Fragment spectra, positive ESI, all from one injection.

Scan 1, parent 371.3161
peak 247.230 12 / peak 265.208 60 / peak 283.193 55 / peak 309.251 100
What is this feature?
The ion is C22H43O4+. This scan alone may not settle the call. Some main peaks are unassigned, so the spectrum may be mixed. Retention time: 656 s.

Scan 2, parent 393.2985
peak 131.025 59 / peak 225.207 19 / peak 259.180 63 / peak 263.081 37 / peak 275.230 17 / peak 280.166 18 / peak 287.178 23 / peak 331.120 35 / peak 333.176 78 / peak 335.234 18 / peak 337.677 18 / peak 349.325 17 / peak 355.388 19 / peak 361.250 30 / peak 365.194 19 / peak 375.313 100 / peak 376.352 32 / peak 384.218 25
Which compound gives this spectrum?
The ion is C22H42NaO4+. Another ion of the same compound would help confirm this. Some main peaks are unassigned, so the spectrum may be mixed. Retention time: 662 s.

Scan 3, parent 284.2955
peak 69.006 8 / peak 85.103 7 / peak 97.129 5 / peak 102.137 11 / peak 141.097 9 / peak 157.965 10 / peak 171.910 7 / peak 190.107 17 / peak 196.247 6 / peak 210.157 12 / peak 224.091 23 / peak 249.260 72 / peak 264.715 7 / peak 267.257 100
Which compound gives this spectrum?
The ion is C18H38NO+. Retention time: 682 s.

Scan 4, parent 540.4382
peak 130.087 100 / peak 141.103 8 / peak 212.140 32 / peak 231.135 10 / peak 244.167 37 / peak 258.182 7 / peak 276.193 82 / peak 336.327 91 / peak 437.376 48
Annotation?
Candidate ion formulas, none certain: C30H58N3O5+ 0.57. The first would be C30H57N3O5 as [M+H]+. Under C30H58N3O5+: assigned ions: 437.376 C26H49N2O3+, 336.327 C22H42NO+, 276.193 C12H26N3O4+, 258.182 C12H24N3O3+, 244.167 C11H22N3O3+, 231.135 C10H19N2O4+, 212.140 C10H18N3O2+, 141.103 C7H13N2O+, 130.087 C6H12NO2+. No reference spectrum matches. Retention time: 659 s.

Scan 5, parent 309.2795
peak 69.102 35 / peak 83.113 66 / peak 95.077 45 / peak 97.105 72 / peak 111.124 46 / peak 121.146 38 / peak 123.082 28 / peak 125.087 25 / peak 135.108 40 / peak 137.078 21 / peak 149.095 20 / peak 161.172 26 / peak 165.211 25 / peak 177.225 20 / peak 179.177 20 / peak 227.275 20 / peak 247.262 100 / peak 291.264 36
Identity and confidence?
Ion formula probably C20H37O2+. Some main peaks are unassigned, so the spectrum may be mixed. Retention time: 652 s.

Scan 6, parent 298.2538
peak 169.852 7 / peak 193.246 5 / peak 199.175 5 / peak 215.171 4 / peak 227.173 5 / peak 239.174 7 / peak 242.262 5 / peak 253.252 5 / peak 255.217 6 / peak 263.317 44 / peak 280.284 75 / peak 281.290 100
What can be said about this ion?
Ion formula probably C21H32N+. This scan alone may not settle the call. Some main peaks are unassigned, so the spectrum may be mixed. Retention time: 669 s.

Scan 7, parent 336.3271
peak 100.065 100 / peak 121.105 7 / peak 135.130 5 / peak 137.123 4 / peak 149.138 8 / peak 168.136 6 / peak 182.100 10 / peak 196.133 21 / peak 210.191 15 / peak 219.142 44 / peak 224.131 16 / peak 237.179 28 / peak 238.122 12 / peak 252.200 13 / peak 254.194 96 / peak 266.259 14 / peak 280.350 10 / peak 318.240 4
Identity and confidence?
Ion formula probably C22H42NO+. This scan alone may not settle the call. Some main peaks are unassigned, so the spectrum may be mixed. Retention time: 649 s.

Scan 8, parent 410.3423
peak 98.097 2 C6H12N+ / peak 100.112 27 C6H14N+ / peak 107.086 2 C8H11+ / peak 119.086 2 C9H11+ / peak 121.102 2 C9H13+ / peak 131.086 4 C10H11+ / peak 135.117 2 C10H15+ / peak 145.101 2 C11H13+ / peak 161.133 3 C12H17+ / peak 168.139 2 C10H18NO+ / peak 173.133 3 C13H17+ / peak 234.186 4 C15H24NO+ / peak 248.201 2 / peak 269.228 5 C20H29+ / peak 293.228 4 C22H29+ / peak 311.238 12 C22H31O+ / peak 328.263 2 / peak 410.343 100 C28H44NO+ precursor
Best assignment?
Ion C28H44NO+, likely [M+H]+ of C28H43NO; structure open. Retention time: 654 s.

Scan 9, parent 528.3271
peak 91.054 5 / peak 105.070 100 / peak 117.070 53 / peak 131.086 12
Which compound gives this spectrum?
Candidate ion formulas, none certain: C38H42NO+ 0.82. The first would be C38H41NO as [M+H]+. Under C38H42NO+: main product ions: 131.086 C10H11+, 117.070 C9H9+, 105.070 C8H9+, 91.054 C7H7+. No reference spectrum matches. Retention time: 698 s.

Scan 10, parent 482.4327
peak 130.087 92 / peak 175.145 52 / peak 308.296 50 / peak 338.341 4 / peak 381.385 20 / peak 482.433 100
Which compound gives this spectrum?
Small ions: 130.087 C6H12NO2+. Candidate ion formulas, none certain: C28H56N3O3+ 0.31. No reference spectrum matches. Retention time: 706 s.

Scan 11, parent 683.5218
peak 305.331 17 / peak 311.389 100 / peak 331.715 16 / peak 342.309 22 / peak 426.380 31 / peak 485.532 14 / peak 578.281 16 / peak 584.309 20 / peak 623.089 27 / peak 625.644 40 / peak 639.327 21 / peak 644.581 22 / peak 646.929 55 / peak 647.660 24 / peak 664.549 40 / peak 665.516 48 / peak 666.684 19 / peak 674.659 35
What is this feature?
The ion is C38H71N2O8+. Another ion of the same compound would help confirm this. Some main peaks are unassigned, so the spectrum may be mixed. Retention time: 684 s.

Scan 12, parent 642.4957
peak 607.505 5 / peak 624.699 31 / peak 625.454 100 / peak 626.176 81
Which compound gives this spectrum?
The ion is C36H68NO8+. This scan alone may not settle the call. Some main peaks are unassigned, so the spectrum may be mixed. Retention time: 683 s.

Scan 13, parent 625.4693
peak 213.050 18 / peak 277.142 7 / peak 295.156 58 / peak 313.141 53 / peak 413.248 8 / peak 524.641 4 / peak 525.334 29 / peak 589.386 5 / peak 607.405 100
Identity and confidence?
Ion formula probably C36H65O8+. Another ion of the same compound would help confirm this. Some main peaks are unassigned, so the spectrum may be mixed. Retention time: 688 s.

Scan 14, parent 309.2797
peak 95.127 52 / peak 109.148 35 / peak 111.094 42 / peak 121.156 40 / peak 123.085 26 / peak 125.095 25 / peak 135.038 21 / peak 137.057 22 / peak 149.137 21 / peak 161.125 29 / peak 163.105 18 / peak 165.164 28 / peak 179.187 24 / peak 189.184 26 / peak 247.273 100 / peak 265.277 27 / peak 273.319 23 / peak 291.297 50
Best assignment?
Ion formula probably C20H37O2+. Some main peaks are unassigned, so the spectrum may be mixed. Retention time: 680 s.

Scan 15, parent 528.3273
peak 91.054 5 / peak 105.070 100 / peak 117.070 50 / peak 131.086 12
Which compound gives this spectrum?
Small ions: 131.086 C10H11+, 117.070 C9H9+, 105.070 C8H9+, 91.054 C7H7+. No confident formula. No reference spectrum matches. Retention time: 708 s.

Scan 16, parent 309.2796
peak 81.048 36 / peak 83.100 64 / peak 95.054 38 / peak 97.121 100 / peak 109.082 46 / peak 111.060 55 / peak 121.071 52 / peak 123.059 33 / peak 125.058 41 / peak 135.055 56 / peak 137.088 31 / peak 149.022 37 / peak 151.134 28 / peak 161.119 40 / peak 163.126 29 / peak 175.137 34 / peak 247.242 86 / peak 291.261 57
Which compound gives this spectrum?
Ion formula probably C20H37O2+. Some main peaks are unassigned, so the spectrum may be mixed. Retention time: 661 s.

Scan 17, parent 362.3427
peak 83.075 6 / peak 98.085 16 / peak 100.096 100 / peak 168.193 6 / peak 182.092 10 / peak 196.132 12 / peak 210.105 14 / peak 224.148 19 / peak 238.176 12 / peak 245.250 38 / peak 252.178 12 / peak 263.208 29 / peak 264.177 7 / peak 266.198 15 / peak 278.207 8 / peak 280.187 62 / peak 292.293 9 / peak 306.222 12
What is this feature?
Ion formula probably C24H44NO+. This scan alone may not settle the call. Some main peaks are unassigned, so the spectrum may be mixed. Retention time: 703 s.

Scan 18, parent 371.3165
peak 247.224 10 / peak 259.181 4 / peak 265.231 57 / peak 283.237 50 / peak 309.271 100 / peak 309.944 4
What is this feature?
Ion formula probably C22H43O4+. This scan alone may not settle the call. Some main peaks are unassigned, so the spectrum may be mixed. Retention time: 666 s.

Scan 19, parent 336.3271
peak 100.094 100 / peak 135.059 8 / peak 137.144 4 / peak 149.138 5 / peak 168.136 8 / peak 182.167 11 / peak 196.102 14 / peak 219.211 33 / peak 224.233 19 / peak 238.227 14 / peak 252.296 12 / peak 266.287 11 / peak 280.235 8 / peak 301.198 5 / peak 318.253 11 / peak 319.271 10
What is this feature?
The ion is C22H42NO+. This scan alone may not settle the call. Some main peaks are unassigned, so the spectrum may be mixed. Retention time: 670 s.

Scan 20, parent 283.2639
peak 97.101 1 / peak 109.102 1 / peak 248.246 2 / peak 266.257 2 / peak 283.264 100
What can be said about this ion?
Ion formula probably C18H35O2+. Retention time: 665 s.

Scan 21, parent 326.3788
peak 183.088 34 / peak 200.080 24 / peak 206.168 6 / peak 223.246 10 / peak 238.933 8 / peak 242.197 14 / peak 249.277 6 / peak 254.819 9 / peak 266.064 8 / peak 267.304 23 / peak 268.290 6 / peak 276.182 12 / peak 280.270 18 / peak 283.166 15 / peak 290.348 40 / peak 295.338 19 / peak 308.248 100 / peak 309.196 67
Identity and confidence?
Ion formula probably C22H48N+. Some main peaks are unassigned, so the spectrum may be mixed. Retention time: 705 s.

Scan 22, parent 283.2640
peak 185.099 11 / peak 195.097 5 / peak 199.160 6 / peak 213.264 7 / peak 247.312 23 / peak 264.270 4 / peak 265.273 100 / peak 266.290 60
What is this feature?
Ion formula probably C18H35O2+. This scan alone may not settle the call. Some main peaks are unassigned, so the spectrum may be mixed. Retention time: 651 s.

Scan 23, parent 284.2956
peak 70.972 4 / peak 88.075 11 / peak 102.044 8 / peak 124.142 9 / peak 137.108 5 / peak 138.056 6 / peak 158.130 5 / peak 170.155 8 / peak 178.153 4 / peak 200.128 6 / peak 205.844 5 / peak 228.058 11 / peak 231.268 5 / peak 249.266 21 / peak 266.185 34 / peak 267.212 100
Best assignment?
Ion formula probably C18H38NO+. Some main peaks are unassigned, so the spectrum may be mixed. Retention time: 710 s.

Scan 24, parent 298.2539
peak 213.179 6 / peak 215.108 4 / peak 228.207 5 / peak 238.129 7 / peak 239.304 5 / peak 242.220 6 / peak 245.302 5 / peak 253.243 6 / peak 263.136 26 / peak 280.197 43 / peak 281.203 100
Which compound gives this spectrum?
Ion formula probably C21H32N+. This scan alone may not settle the call. Some main peaks are unassigned, so the spectrum may be mixed. Retention time: 690 s.

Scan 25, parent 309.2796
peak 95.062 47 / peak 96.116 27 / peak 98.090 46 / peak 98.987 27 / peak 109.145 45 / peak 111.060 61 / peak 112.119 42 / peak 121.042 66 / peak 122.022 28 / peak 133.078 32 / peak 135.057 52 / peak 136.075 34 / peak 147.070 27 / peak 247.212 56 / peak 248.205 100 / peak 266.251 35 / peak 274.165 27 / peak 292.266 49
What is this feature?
Ion formula probably C20H37O2+. Some main peaks are unassigned, so the spectrum may be mixed. Retention time: 651 s.

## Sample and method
Source: Homo sapiens
Mass spectrometer: LTQ Orbitrap Velos
Study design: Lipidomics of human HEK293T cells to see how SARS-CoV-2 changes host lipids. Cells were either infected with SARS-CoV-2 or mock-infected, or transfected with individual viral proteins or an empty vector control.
Sample metadata: material: cells; treatment: SARS-CoV-2 infection (USA-WA1/2020); strain: HEK293T-ACE2
Project: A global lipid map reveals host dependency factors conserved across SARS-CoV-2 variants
